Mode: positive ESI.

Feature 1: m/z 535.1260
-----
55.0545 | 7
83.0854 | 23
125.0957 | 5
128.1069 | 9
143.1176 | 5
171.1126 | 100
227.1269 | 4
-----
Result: Fragments with one fitting formula: 171.1126 C8H15N2O2+, 128.1069 C7H14NO+, 83.0854 C6H11+, 55.0545 C4H7+. RT 6.3 min.

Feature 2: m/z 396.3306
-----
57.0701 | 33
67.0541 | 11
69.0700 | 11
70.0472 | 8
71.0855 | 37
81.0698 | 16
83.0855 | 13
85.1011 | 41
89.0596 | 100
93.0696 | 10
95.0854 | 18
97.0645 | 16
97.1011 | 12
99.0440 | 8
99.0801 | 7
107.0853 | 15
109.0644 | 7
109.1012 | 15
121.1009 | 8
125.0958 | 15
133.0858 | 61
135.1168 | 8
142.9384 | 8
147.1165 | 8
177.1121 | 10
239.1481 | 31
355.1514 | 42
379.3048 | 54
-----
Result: [M+NH4]+ of C20H42O6; a weak lead is 2-[2-[2-[2-(2-decoxyethoxy)ethoxy]ethoxy]ethoxy]ethanol, CCCCCCCCCCOCCOCCOCCOCCOCCO or something close to it. Class: Organooxygen compounds. Confidence 0.50. RT 6.3 min.
Possible structures for C20H42O6 [M+NH4]+ (probability): 2-[2-[2-[2-(2-decoxyethoxy)ethoxy]ethoxy]ethoxy]ethanol, CCCCCCCCCCOCCOCCOCCOCCOCCO, p=32% | CCCCCCC(C)CCOCCOCCOCCOCCOCCO, p=5% | CCCCCCCC(C)COCCOCCOCCOCCOCCO, p=3% | something else, p=60%
Assigned peaks: m/z 379.3048 C20H43O6+ (NH3 lost) | m/z 239.1481 C10H23O6+ | m/z 177.1121 C8H17O4+ | m/z 147.1165 C11H15+ | m/z 135.1168 C10H15+ | m/z 133.0858 C6H13O3+ | m/z 125.0958 C8H13O+ | m/z 121.1009 C9H13+ | m/z 109.1012 C8H13+ | m/z 109.0644 C7H9O+ | m/z 107.0853 C8H11+ | m/z 99.0801 C6H11O+ | m/z 99.0440 C5H7O2+ | m/z 97.1011 C7H13+ | m/z 97.0645 C6H9O+ | m/z 95.0854 C7H11+ | m/z 93.0696 C7H9+ | m/z 89.0596 C4H9O2+ | m/z 85.1011 C6H13+ | m/z 83.0855 C6H11+ | m/z 81.0698 C6H9+ | m/z 71.0855 C5H11+ | m/z 69.0700 C5H9+ | m/z 67.0541 C5H7+ | m/z 57.0701 C4H9+

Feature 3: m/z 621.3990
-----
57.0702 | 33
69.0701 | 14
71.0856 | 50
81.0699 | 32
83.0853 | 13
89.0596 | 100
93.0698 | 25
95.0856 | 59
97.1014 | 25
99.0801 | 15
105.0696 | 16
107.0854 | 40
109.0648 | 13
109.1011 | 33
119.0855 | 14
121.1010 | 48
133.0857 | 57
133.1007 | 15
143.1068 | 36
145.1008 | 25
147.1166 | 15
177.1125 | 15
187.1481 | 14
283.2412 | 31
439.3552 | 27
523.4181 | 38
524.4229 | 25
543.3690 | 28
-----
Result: Likely C=C(C)C(O)CCC(C)(O)C1(O)CCC2(C)C1C(OC(C)=O)CC1C3(C)CCC(OC(=O)CC(=O)O)C(C)(C)C3CCC12C or a close isomer (C35H56O9, [M+H]+). Confidence 0.76. RT 7.8 min.
Possible structures for C35H56O9 [M+H]+ (probability): CC(=O)OC1CC2C3(C)CCC(OC(=O)CC(=O)O)C(C)(C)C3CCC2(C)C2(C)CCC(O)(C3(C)CCC(C(C)(C)O)O3)C12, p=12% | C=C(C)C(O)CCC(C)(O)C1(O)CCC2(C)C1C(OC(C)=O)CC1C3(C)CCC(OC(=O)CC(=O)O)C(C)(C)C3CCC12C, p=7% | something else, p=81%
Assigned peaks: m/z 543.3690 C33H51O6+ (C2H6O3 lost) | m/z 283.2412 C21H31+ | m/z 187.1481 C14H19+ | m/z 147.1166 C11H15+ | m/z 145.1008 C11H13+ | m/z 143.1068 C8H15O2+ | m/z 133.1007 C10H13+ | m/z 121.1010 C9H13+ | m/z 119.0855 C9H11+ | m/z 109.1011 C8H13+ | m/z 109.0648 C7H9O+ | m/z 107.0854 C8H11+ | m/z 105.0696 C8H9+ | m/z 99.0801 C6H11O+ | m/z 97.1014 C7H13+ | m/z 95.0856 C7H11+ | m/z 93.0698 C7H9+ | m/z 83.0853 C6H11+ | m/z 81.0699 C6H9+ | m/z 71.0856 C5H11+ | m/z 69.0701 C5H9+ | m/z 57.0702 C4H9+

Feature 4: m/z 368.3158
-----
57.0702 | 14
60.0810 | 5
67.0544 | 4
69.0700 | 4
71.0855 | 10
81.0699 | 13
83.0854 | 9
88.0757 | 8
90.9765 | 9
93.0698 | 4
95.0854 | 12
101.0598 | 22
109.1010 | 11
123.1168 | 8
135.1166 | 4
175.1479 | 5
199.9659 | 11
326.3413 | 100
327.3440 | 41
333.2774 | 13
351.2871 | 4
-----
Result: Composition C22H42NO3+; not identified further. RT 9.5 min.

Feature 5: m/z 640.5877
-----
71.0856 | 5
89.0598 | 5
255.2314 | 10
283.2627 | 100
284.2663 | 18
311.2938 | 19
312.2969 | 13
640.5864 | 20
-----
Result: Ion formula probably C39H78NO5+. RT 9.6 min.
Assigned peaks: m/z 640.5864 precursor | m/z 311.2938 C20H39O2+ | m/z 283.2627 C18H35O2+ | m/z 255.2314 C16H31O2+ | m/z 71.0856 C5H11+

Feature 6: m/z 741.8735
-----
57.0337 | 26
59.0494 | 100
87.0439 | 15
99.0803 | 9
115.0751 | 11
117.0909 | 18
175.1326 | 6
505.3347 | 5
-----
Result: Fragments with one fitting formula: 117.0909 C6H13O2+, 115.0751 C6H11O2+, 99.0803 C6H11O+, 87.0439 C4H7O2+, 59.0494 C3H7O+, 57.0337 C3H5O+. RT 10.7 min.

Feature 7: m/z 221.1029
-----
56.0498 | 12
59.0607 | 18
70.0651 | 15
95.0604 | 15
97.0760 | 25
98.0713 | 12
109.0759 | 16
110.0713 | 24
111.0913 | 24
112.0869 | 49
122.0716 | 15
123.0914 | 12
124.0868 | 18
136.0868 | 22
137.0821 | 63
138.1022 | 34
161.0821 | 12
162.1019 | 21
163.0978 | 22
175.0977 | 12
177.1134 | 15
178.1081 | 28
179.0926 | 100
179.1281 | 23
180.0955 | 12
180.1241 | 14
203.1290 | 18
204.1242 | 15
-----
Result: Ion formula probably C10H13N4O2+. Confidence 0.86. RT 10.7 min.
Possible structures (probability): Protheobromine, CC(O)Cn1c(=O)c2c(ncn2C)n(C)c1=O as [M+H-H2O]+, p=30% | CC(=O)Nc1nc(C)c2c(n1)NC(=O)CC2 as [M+H]+ (in silico), p=5% | N-(4-amino-1,7-dimethylfuro[3,4-d]pyridazin-5-yl)acetamide, CC(=O)Nc1oc(C)c2c(C)nnc(N)c12 as [M+H]+, p=4% | something else, p=61%
Assigned peaks: m/z 179.0926 C8H11N4O+ (C2H2O lost) | m/z 175.0977 C9H11N4+ (CH2O2 lost) | m/z 163.0978 C8H11N4+ (C2H2O2 lost) | m/z 162.1019 C9H12N3+ (CHNO2 lost) | m/z 161.0821 C8H9N4+ (C2H4O2 lost) | m/z 138.1022 C7H12N3+ (C3HNO2 lost) | m/z 137.0821 C6H9N4+ (C4H4O2 lost) | m/z 136.0868 C7H10N3+ (C3H3NO2 lost) | m/z 124.0868 C6H10N3+ (C4H3NO2 lost) | m/z 123.0914 C7H11N2+ (C3H2N2O2 lost) | m/z 122.0716 C6H8N3+ (C4H5NO2 lost) | m/z 112.0869 C5H10N3+ | m/z 111.0913 C6H11N2+ | m/z 110.0713 C5H8N3+ | m/z 109.0759 C6H9N2+ | m/z 98.0713 C4H8N3+ | m/z 97.0760 C5H9N2+ | m/z 95.0604 C5H7N2+ | m/z 70.0651 C4H8N+ | m/z 59.0607 C2H7N2+ | m/z 56.0498 C3H6N+

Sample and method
Source given for the study: built environment
Mass spectrometer: Q Exactive
Surface location: floor_office
Method: C18 positive ESI Q Exactive Plus
Material: cloth surface swab
Setting: research building
Extract: 50% ethanol
Dataset: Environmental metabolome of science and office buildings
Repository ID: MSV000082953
